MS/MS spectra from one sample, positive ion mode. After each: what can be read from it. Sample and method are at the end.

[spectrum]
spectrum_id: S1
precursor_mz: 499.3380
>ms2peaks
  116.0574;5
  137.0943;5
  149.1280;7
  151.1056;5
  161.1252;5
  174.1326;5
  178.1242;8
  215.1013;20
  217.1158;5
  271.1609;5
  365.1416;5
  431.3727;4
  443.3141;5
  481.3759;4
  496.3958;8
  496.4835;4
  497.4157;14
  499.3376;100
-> Ion formula probably C29H48NaO5+. Another ion of the same compound would help confirm this. Eluted at 10.7 min.

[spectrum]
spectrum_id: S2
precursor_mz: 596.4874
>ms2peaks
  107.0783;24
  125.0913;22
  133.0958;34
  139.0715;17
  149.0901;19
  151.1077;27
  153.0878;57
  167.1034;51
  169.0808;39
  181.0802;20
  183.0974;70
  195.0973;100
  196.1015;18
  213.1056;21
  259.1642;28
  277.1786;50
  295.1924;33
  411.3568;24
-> Composition C35H66NO6+; not identified further. A better scan would help confirm this. Much of the strong signal is not assigned to this ion. Eluted at 10.7 min.

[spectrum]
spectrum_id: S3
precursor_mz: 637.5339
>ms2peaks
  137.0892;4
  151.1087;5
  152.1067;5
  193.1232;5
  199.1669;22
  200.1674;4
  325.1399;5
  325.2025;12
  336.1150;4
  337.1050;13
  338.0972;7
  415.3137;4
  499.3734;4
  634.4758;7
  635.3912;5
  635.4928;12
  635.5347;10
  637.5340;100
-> Ion formula probably C34H73N2O8+. Another ion of the same compound would help confirm this. Eluted at 10.7 min.

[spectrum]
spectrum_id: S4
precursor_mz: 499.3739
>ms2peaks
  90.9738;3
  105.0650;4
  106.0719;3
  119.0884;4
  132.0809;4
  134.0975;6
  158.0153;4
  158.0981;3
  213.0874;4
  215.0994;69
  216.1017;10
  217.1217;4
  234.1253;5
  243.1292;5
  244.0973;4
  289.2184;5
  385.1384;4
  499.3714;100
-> Ion formula probably C30H52NaO4+. A better scan would help confirm this. Eluted at 10.7 min.

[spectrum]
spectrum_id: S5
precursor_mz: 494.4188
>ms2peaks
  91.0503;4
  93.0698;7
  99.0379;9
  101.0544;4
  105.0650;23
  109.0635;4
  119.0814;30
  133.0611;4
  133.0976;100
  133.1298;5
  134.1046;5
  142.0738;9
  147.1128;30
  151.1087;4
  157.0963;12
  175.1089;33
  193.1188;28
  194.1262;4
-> Ion formula probably C30H56NO4+. A better scan would help confirm this. Much of the strong signal is not assigned to this ion. Eluted at 10.7 min.

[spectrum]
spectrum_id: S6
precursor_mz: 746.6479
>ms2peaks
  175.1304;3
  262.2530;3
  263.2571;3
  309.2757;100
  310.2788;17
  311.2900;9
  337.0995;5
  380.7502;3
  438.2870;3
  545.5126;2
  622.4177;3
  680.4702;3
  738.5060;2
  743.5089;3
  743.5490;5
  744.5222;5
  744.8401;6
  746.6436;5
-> Ion formula probably C43H88NO8+. Another ion of the same compound would help confirm this. Much of the strong signal is not assigned to this ion. Eluted at 10.7 min.

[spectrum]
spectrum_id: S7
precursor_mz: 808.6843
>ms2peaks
  109.0977;7
  133.0807;9
  271.2606;9
  283.2617;100 (C18H35O2+)
  284.2675;30
  307.2609;60 (C20H35O2+)
  308.2639;43
  309.2723;8
  311.2962;7
  327.2115;8
  337.1015;9
  365.1257;9
  451.3806;8
  499.3821;8
  643.5715;7
  805.6464;10
  806.6007;14
  808.6934;15 (C45H94NO10+ precursor)
-> [M+NH4]+ of C45H90O10; a weak lead is CCCCCCCCCCCCCCCC(=O)OCCOCCOCCOCCOCCOCCOCCOCCOCCCCCCCCCCCCC or something close to it. A better scan would help confirm this. Eluted at 10.8 min.
Structure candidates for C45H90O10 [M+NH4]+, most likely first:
CCCCCCCCCCCCCCCC(=O)OCCOCCOCCOCCOCCOCCOCCOCCOCCCCCCCCCCCCC 0.70
none of these 0.30

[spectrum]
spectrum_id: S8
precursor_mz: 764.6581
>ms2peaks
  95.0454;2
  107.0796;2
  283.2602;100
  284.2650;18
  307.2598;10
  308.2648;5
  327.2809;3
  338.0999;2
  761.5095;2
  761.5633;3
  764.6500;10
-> Ion formula probably C43H90NO9+. A better scan would help confirm this. Much of the strong signal is not assigned to this ion. Eluted at 10.8 min.

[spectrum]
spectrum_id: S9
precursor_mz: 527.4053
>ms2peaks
  98.0856;4
  123.0742;6
  135.0780;4 (C7H12NaO+)
  151.0722;4 (C7H12NaO2+)
  158.9606;4
  215.0881;4
  215.1046;6 (C12H16NaO2+)
  217.1207;4 (C14H17O2+)
  241.1161;5
  243.1352;100 (C14H20NaO2+)
  244.1345;37
  245.1922;4
  257.1449;4
  312.0746;4
  451.3243;4
  525.3813;7
  525.4223;6
  527.4108;43 (C32H56NaO4+ precursor)
-> Ion formula probably C32H56NaO4+. Eluted at 10.8 min.

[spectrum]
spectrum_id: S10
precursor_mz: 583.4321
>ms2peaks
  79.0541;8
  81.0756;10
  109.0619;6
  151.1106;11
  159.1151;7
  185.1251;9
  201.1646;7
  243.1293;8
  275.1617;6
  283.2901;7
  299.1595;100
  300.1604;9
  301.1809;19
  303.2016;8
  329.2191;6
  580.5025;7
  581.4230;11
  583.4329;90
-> Ion formula probably C37H59O5+. A better scan would help confirm this. Eluted at 10.8 min.

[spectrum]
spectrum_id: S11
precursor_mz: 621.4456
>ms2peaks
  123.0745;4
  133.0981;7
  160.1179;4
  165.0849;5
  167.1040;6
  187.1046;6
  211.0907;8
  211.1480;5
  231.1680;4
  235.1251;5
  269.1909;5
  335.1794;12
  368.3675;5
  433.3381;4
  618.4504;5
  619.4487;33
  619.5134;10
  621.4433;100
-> Ion formula probably C38H62NaO5+. Another ion of the same compound would help confirm this. Eluted at 10.9 min.

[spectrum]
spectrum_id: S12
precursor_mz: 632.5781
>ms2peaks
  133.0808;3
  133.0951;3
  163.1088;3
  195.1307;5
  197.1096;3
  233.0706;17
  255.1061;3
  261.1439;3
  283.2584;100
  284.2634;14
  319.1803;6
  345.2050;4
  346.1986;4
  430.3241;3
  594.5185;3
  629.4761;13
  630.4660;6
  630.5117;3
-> Composition C37H78NO6+; not identified further. A better scan would help confirm this. Much of the strong signal is not assigned to this ion. Eluted at 10.9 min.

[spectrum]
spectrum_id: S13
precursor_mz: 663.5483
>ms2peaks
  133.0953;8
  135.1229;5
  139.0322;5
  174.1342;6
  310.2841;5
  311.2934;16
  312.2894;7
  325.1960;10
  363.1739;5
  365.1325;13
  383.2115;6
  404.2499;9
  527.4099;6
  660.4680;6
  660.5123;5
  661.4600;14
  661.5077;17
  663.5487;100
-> Low-mass fragments fit 174.1342 C6H16N5O+. No formula scored well. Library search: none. Eluted at 10.9 min.

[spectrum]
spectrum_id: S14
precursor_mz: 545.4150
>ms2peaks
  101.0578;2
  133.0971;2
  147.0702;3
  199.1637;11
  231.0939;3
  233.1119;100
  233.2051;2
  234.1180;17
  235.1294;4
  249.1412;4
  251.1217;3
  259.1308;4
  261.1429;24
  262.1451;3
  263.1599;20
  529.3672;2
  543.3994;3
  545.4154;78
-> Ion formula probably C32H58NaO5+. A better scan would help confirm this. Much of the strong signal is not assigned to this ion. Eluted at 10.9 min.

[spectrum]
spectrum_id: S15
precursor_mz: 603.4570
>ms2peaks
  145.0972;3
  199.1625;4
  261.1046;5
  281.2448;3
  283.2605;3
  297.2683;3
  307.1727;3
  317.1702;48 (C17H26NaO4+)
  318.1719;16
  319.1859;100 (C17H28NaO4+)
  320.1915;15
  347.2170;3
  365.1329;9
  366.1378;4
  411.3569;3
  412.3660;5
  601.4358;19
  603.4602;40 (C35H64NaO6+ precursor)
-> Ion formula probably C35H64NaO6+. Eluted at 11.0 min.
Structure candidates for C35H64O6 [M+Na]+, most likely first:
Giganin, CCCCCCCCCCCCCCC(O)C(O)CCC=CCCC(O)CCCCCC(O)CC1=CC(C)OC1=O 0.10
Murisolin, CCCCCCCCCCCCC(O)C1CCC(C(O)CCCCCCCCCCC(O)CC2=CC(C)OC2=O)O1 0.05
CCCCCCCCCCCCCCC(O)C1CC(O)C(CCCCCCCCCC(O)CC2=CC(C)OC2=O)O1 0.04
Corossoline, CCCCCCCCCCCCC(O)C1CCC(C(O)CCCCC(O)CCCCCCCC2=CC(C)OC2=O)O1 0.04
Longifolicin, CCCCCCCCCCCCCCC(O)C1CCC(C(O)CCC(O)CCCCCCCC2=CC(C)OC2=O)O1 0.03
none of these 0.74

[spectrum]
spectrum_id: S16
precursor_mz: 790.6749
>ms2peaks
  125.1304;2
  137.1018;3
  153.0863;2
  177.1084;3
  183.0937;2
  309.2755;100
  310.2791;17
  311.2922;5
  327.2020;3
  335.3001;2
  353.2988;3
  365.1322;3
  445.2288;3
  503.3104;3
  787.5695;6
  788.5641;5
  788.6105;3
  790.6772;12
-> Ion formula probably C45H92NO9+. A better scan would help confirm this. Much of the strong signal is not assigned to this ion. Eluted at 11.0 min.

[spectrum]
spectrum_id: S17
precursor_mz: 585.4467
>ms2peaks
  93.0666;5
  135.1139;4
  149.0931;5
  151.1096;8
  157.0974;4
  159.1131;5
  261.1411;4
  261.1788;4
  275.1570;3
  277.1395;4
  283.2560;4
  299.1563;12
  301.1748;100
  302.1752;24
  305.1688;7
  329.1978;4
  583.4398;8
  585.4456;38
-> Ion formula probably C37H61O5+. A better scan would help confirm this. Much of the strong signal is not assigned to this ion. Eluted at 11.1 min.

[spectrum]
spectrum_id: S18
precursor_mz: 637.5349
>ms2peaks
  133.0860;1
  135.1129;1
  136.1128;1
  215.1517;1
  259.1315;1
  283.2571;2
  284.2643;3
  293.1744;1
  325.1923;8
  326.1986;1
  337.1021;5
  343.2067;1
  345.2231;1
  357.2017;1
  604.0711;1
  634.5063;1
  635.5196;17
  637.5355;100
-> Ion formula probably C39H73O6+. A better scan would help confirm this. Eluted at 11.1 min.

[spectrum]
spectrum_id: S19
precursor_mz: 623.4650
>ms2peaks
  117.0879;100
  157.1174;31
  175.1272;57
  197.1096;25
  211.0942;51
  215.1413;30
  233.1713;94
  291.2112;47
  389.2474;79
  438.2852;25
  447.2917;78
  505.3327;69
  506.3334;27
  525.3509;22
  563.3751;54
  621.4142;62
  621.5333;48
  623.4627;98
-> Ion formula probably C38H64NaO5+. Another ion of the same compound would help confirm this. Much of the strong signal is not assigned to this ion. Eluted at 11.1 min.

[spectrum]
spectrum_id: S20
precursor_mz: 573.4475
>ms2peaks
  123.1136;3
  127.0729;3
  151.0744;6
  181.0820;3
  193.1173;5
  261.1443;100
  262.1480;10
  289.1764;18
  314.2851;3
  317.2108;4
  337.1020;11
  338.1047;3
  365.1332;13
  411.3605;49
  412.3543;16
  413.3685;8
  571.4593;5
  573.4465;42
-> Ion formula probably C36H61O5+. A better scan would help confirm this. Much of the strong signal is not assigned to this ion. Eluted at 11.1 min.

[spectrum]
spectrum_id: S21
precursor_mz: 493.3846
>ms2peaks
  223.1288;4
  269.1346;27 (C12H22NaO5+)
  270.1368;6
  381.2599;91 (C20H38NaO5+)
  382.2635;22
  383.2628;4
  493.3842;100 (C28H54NaO5+ precursor)
-> C28H54NaO5+; most likely C28H54O5 as [M+Na]+. No structure assigned. Eluted at 11.2 min.
Structure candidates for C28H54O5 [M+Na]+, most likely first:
2-ethylhexyl 6-[6-(2-ethylhexoxy)-6-oxohexoxy]hexanoate, CCCCC(CC)COC(=O)CCCCCOCCCCCC(=O)OCC(CC)CCCC 0.21
CCCCC(CC)COC(=O)CC(OCC(CC)CCCC)C(=O)OCC(CC)CCCC (in silico) 0.03
none of these 0.76

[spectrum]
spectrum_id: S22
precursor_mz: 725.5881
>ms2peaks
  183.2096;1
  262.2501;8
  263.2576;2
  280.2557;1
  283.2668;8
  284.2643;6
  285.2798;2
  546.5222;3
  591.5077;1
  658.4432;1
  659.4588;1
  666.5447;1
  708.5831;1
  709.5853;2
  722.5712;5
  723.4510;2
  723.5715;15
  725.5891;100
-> Ion formula probably C41H82NaO8+. Another ion of the same compound would help confirm this. Eluted at 11.2 min.

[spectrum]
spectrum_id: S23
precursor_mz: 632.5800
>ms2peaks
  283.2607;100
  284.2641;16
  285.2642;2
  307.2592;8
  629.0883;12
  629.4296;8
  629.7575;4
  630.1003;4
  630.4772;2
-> Composition C37H78NO6+; not identified further. A better scan would help confirm this. Eluted at 11.2 min.

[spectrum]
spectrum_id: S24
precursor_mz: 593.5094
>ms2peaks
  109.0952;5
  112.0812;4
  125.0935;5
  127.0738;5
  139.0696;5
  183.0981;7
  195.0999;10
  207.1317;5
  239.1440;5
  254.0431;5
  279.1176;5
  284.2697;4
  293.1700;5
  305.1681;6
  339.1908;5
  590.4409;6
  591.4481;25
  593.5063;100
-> Ion formula probably C35H70NaO5+. Another ion of the same compound would help confirm this. Eluted at 11.2 min.

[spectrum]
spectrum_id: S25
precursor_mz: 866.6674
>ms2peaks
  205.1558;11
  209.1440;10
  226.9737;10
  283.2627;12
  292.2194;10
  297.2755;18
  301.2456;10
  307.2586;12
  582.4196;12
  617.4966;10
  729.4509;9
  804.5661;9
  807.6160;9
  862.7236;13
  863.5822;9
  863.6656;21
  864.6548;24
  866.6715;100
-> Composition C48H93NNaO10+; not identified further. Another ion of the same compound would help confirm this. Eluted at 11.2 min.

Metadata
Organism or sample type: Homo sapiens
MS platform: maXis
Study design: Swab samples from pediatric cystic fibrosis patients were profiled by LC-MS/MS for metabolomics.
Method: maXis LC-MS/MS
Clinical group: pediatric cystic fibrosis
Data set: Pediatric CF samples
